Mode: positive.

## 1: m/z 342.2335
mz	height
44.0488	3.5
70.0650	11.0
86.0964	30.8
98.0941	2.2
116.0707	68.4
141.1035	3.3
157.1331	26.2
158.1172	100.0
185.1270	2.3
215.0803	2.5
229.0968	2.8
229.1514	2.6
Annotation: Small ions: 116.0707 C5H10NO2+, 86.0964 C5H12N+, 70.0650 C4H8N+. Observed at 224 s.

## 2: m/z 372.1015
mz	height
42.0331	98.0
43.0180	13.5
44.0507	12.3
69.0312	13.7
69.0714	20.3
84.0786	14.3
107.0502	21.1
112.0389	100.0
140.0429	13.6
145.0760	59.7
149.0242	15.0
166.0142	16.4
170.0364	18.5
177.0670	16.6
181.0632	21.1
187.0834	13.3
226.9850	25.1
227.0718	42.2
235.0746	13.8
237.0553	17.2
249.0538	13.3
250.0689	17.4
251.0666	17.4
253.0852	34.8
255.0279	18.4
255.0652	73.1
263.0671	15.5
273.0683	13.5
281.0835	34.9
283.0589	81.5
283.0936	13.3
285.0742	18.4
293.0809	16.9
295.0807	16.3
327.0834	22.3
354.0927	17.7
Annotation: Mass differences fit H2O to 354.0927. Small ions: 112.0389 C5H6NO2+, 43.0180 C2H3O+, 42.0331 C2H4N+. Observed at 214 s.

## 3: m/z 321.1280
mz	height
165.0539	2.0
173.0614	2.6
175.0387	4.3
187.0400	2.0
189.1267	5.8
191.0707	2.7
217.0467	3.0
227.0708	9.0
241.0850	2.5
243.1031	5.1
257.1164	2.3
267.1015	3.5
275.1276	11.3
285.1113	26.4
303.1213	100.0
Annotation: Formula candidates: C12H26KO7+ (score 0.15, explains 49%). Observed at 240 s.

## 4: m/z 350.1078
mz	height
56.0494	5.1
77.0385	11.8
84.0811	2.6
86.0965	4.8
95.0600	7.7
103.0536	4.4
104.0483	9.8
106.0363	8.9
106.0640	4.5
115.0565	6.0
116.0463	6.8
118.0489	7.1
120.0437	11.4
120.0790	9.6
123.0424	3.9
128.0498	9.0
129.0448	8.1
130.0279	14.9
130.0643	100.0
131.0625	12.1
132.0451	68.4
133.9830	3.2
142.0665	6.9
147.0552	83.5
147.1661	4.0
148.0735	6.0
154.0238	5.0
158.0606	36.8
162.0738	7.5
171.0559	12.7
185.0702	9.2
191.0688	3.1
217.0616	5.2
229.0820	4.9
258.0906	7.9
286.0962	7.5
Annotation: Small ions: 130.0643 C9H8N+, 128.0498 C9H6N+, 118.0489 C4H8NO3+, 95.0600 C5H7N2+, 77.0385 C6H5+, 56.0494 C3H6N+. Observed at 225 s.

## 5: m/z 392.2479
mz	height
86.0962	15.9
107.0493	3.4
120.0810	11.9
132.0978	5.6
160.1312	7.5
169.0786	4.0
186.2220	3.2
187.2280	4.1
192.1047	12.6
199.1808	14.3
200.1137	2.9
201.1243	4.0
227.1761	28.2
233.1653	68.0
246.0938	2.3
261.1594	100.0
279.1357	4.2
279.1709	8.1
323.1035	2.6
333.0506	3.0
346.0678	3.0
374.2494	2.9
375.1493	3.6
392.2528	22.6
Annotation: Small ions: 120.0810 C8H10N+, 86.0962 C5H12N+. Observed at 225 s.

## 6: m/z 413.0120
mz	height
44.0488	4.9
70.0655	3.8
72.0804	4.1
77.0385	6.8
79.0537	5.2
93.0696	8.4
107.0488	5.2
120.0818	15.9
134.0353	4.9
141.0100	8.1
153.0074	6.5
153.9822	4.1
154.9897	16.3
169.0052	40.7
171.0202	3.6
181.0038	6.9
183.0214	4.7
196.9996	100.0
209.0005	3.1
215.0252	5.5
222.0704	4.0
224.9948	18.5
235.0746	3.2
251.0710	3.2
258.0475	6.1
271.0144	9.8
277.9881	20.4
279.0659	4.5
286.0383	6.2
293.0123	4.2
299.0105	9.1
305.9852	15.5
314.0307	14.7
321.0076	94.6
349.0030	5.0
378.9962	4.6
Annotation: Small ions: 93.0696 C7H9+, 79.0537 C6H7+, 77.0385 C6H5+. Observed at 222 s.

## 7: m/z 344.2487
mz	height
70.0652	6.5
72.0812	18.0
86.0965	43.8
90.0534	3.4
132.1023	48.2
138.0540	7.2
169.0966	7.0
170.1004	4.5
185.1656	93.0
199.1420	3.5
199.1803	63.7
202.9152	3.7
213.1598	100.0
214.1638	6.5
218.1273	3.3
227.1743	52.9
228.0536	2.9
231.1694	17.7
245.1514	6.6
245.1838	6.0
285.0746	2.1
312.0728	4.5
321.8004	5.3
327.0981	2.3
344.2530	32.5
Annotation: Small ions: 132.1023 C6H14NO2+, 86.0965 C5H12N+, 72.0812 C4H10N+, 70.0652 C4H8N+. Observed at 213 s.

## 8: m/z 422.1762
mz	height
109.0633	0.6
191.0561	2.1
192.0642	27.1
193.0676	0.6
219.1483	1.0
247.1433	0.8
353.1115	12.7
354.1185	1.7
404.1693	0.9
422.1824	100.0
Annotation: No confident match or formula. Observed at 212 s.

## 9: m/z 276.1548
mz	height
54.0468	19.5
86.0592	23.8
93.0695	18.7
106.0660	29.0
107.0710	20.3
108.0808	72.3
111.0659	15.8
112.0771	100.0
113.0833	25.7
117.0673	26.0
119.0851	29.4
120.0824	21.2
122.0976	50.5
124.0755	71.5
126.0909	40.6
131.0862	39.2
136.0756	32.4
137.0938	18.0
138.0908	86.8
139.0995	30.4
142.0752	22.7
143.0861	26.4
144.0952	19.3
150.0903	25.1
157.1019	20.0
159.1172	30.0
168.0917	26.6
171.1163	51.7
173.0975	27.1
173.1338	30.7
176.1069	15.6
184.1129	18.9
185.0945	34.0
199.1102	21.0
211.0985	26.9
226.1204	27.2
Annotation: Small ions: 159.1172 C12H15+, 157.1019 C12H13+, 143.0861 C11H11+, 131.0862 C10H11+, 119.0851 C9H11+, 111.0659 C4H7N4+, 108.0808 C7H10N+, 107.0710 C4H11O3+, 106.0660 C7H8N+, 93.0695 C7H9+, 86.0592 C4H8NO+. Observed at 229 s.

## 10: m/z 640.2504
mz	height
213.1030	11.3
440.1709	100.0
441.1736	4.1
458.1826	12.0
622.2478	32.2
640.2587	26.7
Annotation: Formula candidates: C25H42N3O16+ (score 0.09, explains 80%). Observed at 221 s.

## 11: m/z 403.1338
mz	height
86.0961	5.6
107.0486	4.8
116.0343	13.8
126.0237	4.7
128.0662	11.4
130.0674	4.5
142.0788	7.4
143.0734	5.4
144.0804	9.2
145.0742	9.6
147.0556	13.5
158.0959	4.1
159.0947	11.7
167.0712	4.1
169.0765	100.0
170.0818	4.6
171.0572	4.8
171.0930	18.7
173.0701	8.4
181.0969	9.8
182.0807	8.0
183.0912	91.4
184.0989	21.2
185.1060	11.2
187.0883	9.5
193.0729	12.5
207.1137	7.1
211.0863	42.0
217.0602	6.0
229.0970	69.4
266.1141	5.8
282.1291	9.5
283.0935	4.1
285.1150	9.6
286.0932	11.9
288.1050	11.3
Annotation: Small ions: 144.0804 C10H10N+, 116.0343 C4H6NO3+, 86.0961 C5H12N+. Observed at 224 s.

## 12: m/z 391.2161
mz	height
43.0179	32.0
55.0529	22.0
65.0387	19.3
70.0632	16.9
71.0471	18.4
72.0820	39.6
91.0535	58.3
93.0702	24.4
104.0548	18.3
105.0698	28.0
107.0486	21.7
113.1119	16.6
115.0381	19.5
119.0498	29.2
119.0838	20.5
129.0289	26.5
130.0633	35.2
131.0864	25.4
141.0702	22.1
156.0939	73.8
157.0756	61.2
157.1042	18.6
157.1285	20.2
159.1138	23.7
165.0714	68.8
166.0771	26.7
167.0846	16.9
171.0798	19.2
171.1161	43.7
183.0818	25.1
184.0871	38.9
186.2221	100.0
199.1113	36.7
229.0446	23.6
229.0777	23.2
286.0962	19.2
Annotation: Small ions: 171.1161 C13H15+, 157.0756 C10H9N2+, 141.0702 C11H9+, 131.0864 C10H11+, 115.0381 C5H7O3+, 105.0698 C8H9+, 93.0702 C7H9+, 91.0535 C7H7+, 65.0387 C5H5+, 43.0179 C2H3O+. Observed at 217 s.

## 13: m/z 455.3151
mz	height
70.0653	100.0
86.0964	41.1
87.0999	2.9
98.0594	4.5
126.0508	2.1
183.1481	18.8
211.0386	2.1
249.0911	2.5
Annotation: Small ions: 86.0964 C5H12N+, 70.0653 C4H8N+. Observed at 217 s.

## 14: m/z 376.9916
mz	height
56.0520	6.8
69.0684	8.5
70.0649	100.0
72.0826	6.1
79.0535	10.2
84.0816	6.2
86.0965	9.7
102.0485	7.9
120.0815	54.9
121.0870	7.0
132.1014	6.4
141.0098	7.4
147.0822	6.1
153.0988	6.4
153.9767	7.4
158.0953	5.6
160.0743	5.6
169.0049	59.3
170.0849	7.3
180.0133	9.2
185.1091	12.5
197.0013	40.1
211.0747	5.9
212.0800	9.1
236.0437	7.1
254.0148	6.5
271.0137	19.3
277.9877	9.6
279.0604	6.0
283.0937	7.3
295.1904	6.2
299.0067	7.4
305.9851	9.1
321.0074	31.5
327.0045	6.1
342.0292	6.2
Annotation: Small ions: 120.0815 C8H10N+, 86.0965 C5H12N+, 84.0816 C5H10N+, 79.0535 C6H7+, 70.0649 C4H8N+. Observed at 223 s.

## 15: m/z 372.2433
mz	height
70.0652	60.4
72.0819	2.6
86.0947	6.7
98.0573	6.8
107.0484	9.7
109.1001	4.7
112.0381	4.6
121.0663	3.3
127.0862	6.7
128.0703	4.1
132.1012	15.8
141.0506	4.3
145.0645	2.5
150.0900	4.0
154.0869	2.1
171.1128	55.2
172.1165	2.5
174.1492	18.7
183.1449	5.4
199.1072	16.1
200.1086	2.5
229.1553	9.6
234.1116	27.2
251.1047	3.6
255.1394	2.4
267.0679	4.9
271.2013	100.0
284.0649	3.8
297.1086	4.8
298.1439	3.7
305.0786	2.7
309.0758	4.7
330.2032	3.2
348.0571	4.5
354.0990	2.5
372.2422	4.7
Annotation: Small ions: 174.1492 C9H20NO2+, 70.0652 C4H8N+. Observed at 219 s.

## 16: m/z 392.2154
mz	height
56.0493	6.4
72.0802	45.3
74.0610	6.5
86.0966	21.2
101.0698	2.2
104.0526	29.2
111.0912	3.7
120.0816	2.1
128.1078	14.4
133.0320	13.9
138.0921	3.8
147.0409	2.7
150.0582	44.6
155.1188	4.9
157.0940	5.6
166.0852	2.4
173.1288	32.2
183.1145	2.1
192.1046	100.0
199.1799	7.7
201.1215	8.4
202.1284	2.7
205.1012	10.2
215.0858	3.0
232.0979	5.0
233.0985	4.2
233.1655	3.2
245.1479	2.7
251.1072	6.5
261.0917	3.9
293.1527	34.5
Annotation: Small ions: 128.1078 C7H14NO+, 86.0966 C5H12N+, 74.0610 C3H8NO+, 72.0802 C4H10N+, 56.0493 C3H6N+. Observed at 213 s.

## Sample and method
Species: Penicillium atrosanguineum
MS platform: 6545 Q-TOF LC/MS
Preparation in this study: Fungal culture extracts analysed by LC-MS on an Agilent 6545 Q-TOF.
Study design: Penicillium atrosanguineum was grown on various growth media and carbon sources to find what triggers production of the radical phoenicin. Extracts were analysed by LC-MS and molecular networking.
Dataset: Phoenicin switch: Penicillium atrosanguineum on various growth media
